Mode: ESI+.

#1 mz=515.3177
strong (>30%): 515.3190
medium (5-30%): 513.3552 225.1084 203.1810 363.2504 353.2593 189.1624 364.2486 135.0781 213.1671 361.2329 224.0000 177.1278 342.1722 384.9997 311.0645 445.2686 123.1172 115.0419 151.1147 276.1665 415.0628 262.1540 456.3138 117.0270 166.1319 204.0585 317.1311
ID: Losses from the precursor: C6H10O5 to 353.2593. Tentative composition C25H48NaO9+. This ion alone may not settle the call. Eluted at 6.6 min.

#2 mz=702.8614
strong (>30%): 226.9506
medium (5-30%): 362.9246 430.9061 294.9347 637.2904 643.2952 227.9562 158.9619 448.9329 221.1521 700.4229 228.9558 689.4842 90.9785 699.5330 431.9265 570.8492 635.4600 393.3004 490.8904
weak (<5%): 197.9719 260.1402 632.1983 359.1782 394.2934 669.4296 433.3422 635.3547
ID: Probably not a sample metabolite as such: salt cluster ion, C7H14O21P2Na9+. This scan alone may not settle the call. Eluted at 9.3 min.

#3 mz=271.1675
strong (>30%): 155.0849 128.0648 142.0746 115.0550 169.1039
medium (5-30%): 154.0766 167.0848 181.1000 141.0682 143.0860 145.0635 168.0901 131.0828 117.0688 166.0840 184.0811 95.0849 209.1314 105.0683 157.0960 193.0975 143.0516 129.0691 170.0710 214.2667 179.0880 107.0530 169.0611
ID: Tentative composition C18H23O2+. Eluted at 5.6 min.

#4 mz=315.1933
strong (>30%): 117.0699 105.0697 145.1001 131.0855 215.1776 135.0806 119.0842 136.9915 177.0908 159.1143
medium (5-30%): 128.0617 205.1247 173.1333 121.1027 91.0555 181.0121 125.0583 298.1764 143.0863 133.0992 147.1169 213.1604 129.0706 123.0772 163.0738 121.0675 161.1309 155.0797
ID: Tentative composition C20H27O3+. Eluted at 6.3 min.

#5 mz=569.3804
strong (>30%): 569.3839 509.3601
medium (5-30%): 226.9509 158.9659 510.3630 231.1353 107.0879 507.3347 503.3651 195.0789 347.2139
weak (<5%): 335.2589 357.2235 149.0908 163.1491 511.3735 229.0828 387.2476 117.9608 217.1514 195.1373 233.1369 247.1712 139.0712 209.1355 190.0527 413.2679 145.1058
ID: Losses from the precursor: C2H4O2 to 509.3601. Assigned ions: 503.3651 C29H52NaO5+, 335.2589 C21H35O3+. Tentative composition C33H54NaO6+. Eluted at 8.6 min.

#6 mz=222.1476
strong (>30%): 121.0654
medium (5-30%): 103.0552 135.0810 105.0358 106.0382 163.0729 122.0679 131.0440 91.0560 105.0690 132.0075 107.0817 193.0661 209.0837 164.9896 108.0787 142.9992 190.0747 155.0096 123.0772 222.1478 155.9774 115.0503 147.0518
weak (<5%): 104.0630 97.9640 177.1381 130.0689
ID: Losses from the precursor: C3H9N to 163.0729. Peaks explained: 121.0654 C8H9O+, 103.0552 C8H7+. Tentative composition C13H20NO2+. Eluted at 3.0 min.

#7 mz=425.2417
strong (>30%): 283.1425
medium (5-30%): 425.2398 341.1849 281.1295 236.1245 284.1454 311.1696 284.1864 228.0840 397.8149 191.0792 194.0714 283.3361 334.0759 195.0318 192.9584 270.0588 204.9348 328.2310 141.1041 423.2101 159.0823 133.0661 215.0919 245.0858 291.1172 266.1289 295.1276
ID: Tentative composition C25H33N2O4+. This scan alone may not settle the call. Eluted at 4.5 min.

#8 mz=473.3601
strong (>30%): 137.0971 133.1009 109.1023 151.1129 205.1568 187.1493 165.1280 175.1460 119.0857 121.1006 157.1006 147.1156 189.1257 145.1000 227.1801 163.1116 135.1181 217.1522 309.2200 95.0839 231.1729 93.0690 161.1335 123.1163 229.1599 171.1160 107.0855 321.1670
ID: Peaks explained: 137.0971 C9H13O+, 133.1009 C10H13+. Tentative composition C30H49O4+. Eluted at 7.1 min.

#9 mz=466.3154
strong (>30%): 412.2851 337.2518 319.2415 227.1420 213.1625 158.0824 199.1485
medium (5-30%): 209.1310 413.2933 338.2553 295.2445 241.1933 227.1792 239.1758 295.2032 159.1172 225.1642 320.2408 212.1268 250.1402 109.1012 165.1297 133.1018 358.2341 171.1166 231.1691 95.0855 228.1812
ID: Losses from the precursor: 3 H2O to 412.2851. Assigned ions: 412.2851 C26H38NO3+, 337.2518 C24H33O+. [M+H]+ of C26H43NO6, probably glycocholic acid, CC(CCC(=O)NCC(=O)O)C1CCC2C3C(O)CC4CC(O)CCC4(C)C3CC(O)C12C. Eluted at 4.7 min.
Chance of each structure for C26H43NO6 [M+H]+: glycocholic acid, CC(CCC(=O)NCC(=O)O)C1CCC2C3C(O)CC4CC(O)CCC4(C)C3CC(O)C12C (0.84); something else (0.16)

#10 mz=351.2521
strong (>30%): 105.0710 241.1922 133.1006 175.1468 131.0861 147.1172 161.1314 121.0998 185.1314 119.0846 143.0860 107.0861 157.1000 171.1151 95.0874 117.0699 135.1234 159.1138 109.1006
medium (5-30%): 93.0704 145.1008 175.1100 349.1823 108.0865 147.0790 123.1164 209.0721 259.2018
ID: Fragment formulas: 241.1922 C18H25+, 175.1468 C13H19+, 147.1172 C11H15+, 133.1006 C10H13+, 131.0861 C10H11+, 105.0710 C8H9+. Ion C21H35O4+, likely [M+H]+ of C21H34O4; structure open. Eluted at 5.9 min.

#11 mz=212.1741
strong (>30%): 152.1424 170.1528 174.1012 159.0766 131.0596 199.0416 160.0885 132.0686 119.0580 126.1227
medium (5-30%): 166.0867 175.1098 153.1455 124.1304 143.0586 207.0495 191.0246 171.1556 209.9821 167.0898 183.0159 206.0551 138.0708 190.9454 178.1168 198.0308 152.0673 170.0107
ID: Tentative composition C11H22N3O+. This scan alone may not settle the call. Much of the strong signal is not assigned to this ion. Eluted at 3.5 min.

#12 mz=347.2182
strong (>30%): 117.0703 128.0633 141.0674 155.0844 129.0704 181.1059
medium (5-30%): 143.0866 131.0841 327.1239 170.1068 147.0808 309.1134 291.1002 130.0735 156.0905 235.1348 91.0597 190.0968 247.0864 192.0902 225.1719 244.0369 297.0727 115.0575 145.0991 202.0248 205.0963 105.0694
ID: Assigned ions: 155.0844 C12H11+, 129.0704 C10H9+, 117.0703 C9H9+. Tentative composition C21H31O4+. Much of the strong signal is not assigned to this ion. Eluted at 6.4 min.

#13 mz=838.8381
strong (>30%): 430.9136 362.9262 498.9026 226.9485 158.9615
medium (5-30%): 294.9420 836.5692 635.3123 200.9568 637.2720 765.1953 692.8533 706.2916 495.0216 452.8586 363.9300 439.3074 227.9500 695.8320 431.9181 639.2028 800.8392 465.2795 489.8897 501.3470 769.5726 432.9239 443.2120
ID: Probably not a sample metabolite as such: salt cluster ion, C12H12O24Na13+. This scan alone may not settle the call. Eluted at 9.6 min.

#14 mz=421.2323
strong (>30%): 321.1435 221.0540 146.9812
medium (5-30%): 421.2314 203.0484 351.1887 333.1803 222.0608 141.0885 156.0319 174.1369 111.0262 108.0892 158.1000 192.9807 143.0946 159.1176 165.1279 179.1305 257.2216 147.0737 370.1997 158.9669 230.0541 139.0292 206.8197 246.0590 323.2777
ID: [M+Na]+ of C18H39O7P; best candidate, uncertain: Tri(butoxyethyl)phosphate, CCCCOCCOP(=O)(OCCOCCCC)OCCOCCCC. Eluted at 6.6 min.
Chance of each structure for C18H39O7P [M+Na]+: Tri(butoxyethyl)phosphate, CCCCOCCOP(=O)(OCCOCCCC)OCCOCCCC (0.60); tris[2-(2-methylpropoxy)ethyl] phosphate, CC(C)COCCOP(=O)(OCCOCC(C)C)OCCOCC(C)C (0.10); tris(6-hydroxyhexyl) phosphate, O=P(OCCCCCCO)(OCCCCCCO)OCCCCCCO (0.06); something else (0.24)

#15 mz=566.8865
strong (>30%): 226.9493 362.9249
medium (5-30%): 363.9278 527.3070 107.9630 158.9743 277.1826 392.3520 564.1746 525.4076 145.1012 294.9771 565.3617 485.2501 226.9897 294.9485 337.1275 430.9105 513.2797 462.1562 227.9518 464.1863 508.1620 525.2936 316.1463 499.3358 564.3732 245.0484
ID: Probably not a sample metabolite as such: salt cluster ion, C8O8F12Na5+. This scan alone may not settle the call. Eluted at 8.7 min.

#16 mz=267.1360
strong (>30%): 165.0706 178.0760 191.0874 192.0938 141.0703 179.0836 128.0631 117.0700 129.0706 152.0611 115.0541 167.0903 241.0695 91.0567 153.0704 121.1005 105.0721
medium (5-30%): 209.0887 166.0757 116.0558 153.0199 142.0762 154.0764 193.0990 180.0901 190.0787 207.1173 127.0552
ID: Fragment formulas: 165.0706 C13H9+, 141.0703 C11H9+. Tentative composition C18H19O2+. Eluted at 5.6 min.

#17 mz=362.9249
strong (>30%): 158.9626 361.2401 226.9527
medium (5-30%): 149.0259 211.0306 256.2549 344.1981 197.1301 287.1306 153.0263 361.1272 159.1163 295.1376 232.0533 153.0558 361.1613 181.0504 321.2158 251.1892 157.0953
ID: Probably not a sample metabolite as such: salt cluster ion, C5H5O10Na6+. This scan alone may not settle the call. Eluted at 8.6 min.

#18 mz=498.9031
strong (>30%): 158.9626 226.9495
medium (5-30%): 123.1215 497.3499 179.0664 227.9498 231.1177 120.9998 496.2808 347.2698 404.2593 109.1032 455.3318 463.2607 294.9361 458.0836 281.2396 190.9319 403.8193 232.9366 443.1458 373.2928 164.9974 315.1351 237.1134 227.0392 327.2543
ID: Likely inorganic or metal-containing ion. This scan alone may not settle the call. Eluted at 9.1 min.

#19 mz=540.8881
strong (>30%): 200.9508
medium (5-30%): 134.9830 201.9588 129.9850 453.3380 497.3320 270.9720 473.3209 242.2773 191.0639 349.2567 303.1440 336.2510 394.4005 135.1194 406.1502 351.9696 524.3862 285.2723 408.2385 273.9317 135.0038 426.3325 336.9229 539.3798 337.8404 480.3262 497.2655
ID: Likely inorganic or metal-containing ion. This scan alone may not settle the call. Eluted at 9.0 min.

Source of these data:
Species named by the depositors: Scleractinia
Mass spectrometer: maXis
Preparation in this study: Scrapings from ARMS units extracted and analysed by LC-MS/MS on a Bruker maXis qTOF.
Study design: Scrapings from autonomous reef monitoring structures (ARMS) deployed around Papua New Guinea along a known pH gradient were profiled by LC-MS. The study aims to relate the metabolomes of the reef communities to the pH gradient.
Sample: method: maXis qTOF LC-MS; setting: coral reef with pH gradient, Papua New Guinea; material: ARMS unit scrapings
Study: Papua New Guinea pH gradient ARMS
